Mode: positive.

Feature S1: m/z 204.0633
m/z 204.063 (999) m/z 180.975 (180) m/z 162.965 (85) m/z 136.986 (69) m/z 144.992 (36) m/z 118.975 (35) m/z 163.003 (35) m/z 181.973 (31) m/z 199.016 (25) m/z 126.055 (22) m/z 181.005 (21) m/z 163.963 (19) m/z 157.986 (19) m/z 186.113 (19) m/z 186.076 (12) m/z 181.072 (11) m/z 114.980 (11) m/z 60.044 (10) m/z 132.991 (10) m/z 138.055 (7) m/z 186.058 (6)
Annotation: Small ions: 126.055 C6H8NO2+, 60.044 C2H6NO+. No confident formula. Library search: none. Collision energy 10.

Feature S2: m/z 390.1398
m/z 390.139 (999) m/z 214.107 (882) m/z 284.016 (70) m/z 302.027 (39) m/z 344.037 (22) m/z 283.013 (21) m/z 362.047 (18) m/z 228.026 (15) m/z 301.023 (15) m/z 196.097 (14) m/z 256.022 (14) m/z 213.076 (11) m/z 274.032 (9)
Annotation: Mass differences fit C6H8O6 to 214.107. Formula candidates: C16H24NO10+, score 0.75. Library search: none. Collision energy 15.

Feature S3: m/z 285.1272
m/z 285.127 (999)[C13H21N2O3S+ precursor] m/z 169.134 (296)[C9H17N2O+] m/z 100.076 (26)[C5H10NO+] m/z 267.136 (10) m/z 267.174 (10) m/z 121.029 (9)
Annotation: Ion formula probably C13H21N2O3S+. Collision energy 10.
Candidates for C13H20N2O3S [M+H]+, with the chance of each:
Articaine, CCCNC(C)C(=O)Nc1c(C)csc1C(=O)OC (17%)
something else (83%)

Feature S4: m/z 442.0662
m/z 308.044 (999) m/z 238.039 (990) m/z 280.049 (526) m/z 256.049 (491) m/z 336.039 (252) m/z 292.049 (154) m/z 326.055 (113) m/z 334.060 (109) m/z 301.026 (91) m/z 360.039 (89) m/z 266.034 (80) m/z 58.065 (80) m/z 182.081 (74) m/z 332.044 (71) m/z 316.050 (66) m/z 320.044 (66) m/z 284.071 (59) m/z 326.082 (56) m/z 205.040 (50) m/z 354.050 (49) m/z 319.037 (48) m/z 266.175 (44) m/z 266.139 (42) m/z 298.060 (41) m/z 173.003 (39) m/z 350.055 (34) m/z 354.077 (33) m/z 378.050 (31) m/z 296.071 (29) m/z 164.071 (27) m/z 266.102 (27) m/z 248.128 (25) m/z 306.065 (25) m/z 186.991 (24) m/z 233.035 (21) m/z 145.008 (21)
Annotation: Likely metal adduct ion. Collision energy 30.

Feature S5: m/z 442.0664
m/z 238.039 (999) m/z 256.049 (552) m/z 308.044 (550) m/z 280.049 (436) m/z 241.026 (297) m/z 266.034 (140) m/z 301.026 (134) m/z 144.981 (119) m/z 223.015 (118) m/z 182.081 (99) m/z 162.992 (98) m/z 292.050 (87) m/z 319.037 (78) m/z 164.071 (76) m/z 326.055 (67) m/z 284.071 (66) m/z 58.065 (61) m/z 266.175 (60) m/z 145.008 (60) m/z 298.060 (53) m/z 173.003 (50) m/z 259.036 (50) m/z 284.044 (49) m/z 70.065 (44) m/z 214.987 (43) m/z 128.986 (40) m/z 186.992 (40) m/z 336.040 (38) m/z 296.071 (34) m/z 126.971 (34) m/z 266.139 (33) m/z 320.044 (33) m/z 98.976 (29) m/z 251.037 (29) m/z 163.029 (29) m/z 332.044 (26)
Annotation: Likely metal adduct ion. Collision energy 40.

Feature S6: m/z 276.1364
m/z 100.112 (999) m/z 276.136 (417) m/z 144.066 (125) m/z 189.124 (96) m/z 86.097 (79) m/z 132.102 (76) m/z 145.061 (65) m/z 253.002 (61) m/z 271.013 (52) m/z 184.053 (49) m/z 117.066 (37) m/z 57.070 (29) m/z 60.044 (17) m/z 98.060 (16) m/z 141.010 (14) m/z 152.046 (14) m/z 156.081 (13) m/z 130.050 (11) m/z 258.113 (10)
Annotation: Small ions: 145.061 C5H9N2O3+, 144.066 C6H10NO3+, 132.102 C6H14NO2+, 100.112 C6H14N+, 86.097 C5H12N+. Formula candidates: C12H23NO4P+, score 0.35. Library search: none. Collision energy 20.

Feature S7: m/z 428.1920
m/z 428.192 (999)[C20H30NO9+ precursor] m/z 252.160 (19)[C14H22NO3+] m/z 410.181 (15)[C20H28NO8+] m/z 366.077 (7) m/z 247.049 (6) m/z 354.077 (5)
Annotation: Ion formula probably C20H30NO9+. Collision energy 15.

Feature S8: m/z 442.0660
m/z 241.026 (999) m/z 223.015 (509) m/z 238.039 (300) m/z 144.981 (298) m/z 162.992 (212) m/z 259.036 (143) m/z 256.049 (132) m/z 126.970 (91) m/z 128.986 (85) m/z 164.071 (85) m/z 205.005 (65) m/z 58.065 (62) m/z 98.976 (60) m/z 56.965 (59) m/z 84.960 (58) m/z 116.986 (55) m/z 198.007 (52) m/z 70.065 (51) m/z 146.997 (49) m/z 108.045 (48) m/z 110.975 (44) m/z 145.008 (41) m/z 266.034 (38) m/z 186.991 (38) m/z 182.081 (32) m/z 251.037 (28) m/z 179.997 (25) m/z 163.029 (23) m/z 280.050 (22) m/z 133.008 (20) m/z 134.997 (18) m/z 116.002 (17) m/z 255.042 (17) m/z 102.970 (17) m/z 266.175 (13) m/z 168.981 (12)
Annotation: Likely metal adduct ion. Collision energy 60.

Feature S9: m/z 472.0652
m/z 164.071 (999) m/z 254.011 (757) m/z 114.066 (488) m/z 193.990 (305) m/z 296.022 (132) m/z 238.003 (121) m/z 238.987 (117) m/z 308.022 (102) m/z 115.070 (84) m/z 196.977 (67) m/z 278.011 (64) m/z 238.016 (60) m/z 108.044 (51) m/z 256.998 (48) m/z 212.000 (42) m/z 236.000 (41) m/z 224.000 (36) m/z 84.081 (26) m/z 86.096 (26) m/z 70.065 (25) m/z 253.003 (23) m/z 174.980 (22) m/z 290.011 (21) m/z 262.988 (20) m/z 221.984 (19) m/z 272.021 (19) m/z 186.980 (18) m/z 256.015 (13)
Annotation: Small ions: 114.066 C4H8N3O+, 108.044 C6H6NO+. No confident formula. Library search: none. Collision energy 50.

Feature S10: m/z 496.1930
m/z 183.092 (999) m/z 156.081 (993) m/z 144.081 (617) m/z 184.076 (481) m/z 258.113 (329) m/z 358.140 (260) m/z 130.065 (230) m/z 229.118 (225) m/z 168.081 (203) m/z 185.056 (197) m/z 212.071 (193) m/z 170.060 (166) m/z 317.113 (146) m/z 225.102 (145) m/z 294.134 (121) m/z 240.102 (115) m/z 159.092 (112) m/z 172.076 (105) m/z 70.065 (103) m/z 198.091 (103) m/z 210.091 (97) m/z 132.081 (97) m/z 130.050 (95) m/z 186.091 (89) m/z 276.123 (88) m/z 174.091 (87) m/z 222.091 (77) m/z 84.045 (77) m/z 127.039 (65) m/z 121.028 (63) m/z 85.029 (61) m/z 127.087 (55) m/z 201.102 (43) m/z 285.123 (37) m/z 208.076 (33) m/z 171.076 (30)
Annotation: Formula candidates: C22H30N3O10+, score 0.54. The first would be C22H29N3O10 as [M+H]+. Assuming C22H30N3O10+: peaks explained: 358.140 C18H20N3O5+, 317.113 C16H17N2O5+, 294.134 C15H20NO5+, 276.123 C15H18NO4+, 258.113 C15H16NO3+, 240.102 C15H14NO2+, 229.118 C10H17N2O4+, 225.102 C14H13N2O+, 222.091 C15H12NO+, 212.071 C13H10NO2+, 210.091 C14H12NO+, 201.102 C12H13N2O+, 198.091 C13H12NO+, 186.091 C12H12NO+, 185.056 C7H9N2O4+, 184.076 C12H10NO+, 183.092 C12H11N2+, 174.091 C11H12NO+, 172.076 C11H10NO+, 170.060 C11H8NO+, 168.081 C12H10N+, 159.092 C10H11N2+, 156.081 C11H10N+, 144.081 C10H10N+, 132.081 C9H10N+, 130.065 C9H8N+, 130.050 C5H8NO3+, 127.087 C6H11N2O+, 127.039 C6H7O3+, 121.028 C7H5O2+, 85.029 C4H5O2+, 84.045 C4H6NO+, 70.065 C4H8N+. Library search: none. Collision energy 40.

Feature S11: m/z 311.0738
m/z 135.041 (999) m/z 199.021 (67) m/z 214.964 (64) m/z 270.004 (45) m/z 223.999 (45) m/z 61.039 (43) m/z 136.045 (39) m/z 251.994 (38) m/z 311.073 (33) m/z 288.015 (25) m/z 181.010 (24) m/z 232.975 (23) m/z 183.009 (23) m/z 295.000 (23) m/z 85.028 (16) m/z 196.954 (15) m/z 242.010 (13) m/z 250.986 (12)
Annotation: Mass differences fit C6H8O6 to 135.041. No confident formula. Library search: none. Collision energy 30.

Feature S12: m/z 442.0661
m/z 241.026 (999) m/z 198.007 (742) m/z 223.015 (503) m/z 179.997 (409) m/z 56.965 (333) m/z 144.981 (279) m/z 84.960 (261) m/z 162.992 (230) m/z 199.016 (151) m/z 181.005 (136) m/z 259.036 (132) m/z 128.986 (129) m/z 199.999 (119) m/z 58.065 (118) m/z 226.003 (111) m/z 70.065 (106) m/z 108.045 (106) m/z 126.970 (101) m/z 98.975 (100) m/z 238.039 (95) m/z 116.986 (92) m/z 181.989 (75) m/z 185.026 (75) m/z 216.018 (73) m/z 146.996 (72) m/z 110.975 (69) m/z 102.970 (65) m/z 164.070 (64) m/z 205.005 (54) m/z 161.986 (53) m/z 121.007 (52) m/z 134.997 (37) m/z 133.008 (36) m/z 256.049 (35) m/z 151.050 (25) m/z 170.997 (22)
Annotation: Likely metal adduct ion. Collision energy 80.

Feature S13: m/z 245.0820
m/z 245.082 (999)[C9H18NaO4S+ precursor] m/z 181.084 (240)[C8H14NaO3+] m/z 202.001 (13) m/z 226.999 (10) m/z 182.091 (9) m/z 202.985 (7) m/z 227.034 (5)
Annotation: Ion C9H18NaO4S+, likely [M+Na]+ of C9H18O4S; structure open. Collision energy 10.
Candidates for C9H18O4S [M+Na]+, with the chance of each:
C[S+]([O-])CCC(O)CCCCC(=O)O (in silico) (8%)
CC(=CCOS(C)=O)C(O)CC(C)O (6%)
something else (86%)

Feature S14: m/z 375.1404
m/z 182.081 (999)[C9H12NO3+] m/z 61.040 (632) m/z 108.045 (59)[C6H6NO+] m/z 295.072 (56) m/z 121.065 (31) m/z 254.011 (22) m/z 141.018 (20) m/z 238.004 (15) m/z 85.029 (11) m/z 140.071 (10)
Annotation: Ion formula probably C15H23N2O9+. Collision energy 30.

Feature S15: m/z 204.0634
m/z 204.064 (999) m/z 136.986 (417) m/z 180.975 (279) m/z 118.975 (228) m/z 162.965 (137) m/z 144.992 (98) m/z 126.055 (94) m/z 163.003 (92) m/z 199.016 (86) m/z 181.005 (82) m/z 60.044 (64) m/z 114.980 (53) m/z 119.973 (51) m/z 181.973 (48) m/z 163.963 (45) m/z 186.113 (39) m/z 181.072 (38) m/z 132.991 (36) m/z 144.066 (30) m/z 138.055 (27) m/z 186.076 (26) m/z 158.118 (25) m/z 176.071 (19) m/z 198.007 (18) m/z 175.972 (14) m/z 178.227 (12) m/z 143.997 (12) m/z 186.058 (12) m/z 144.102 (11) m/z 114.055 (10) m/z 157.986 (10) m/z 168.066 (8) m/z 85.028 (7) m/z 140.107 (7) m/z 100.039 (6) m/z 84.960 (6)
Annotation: Small ions: 138.055 C7H8NO2+, 126.055 C6H8NO2+, 60.044 C2H6NO+. No confident formula. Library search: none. Collision energy 15.

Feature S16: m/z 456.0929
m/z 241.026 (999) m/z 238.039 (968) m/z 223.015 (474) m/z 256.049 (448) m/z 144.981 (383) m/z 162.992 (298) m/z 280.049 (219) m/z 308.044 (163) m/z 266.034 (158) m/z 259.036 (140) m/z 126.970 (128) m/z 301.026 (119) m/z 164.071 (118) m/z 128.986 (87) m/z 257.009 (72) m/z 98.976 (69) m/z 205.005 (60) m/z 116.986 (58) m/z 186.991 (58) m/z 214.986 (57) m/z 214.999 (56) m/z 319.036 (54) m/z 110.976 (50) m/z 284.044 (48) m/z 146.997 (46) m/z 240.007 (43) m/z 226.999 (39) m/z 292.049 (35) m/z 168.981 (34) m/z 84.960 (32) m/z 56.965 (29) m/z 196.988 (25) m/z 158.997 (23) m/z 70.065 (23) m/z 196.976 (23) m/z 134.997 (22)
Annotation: Likely metal adduct ion. Collision energy 50.

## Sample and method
Species named by the depositors: Homo sapiens
Project: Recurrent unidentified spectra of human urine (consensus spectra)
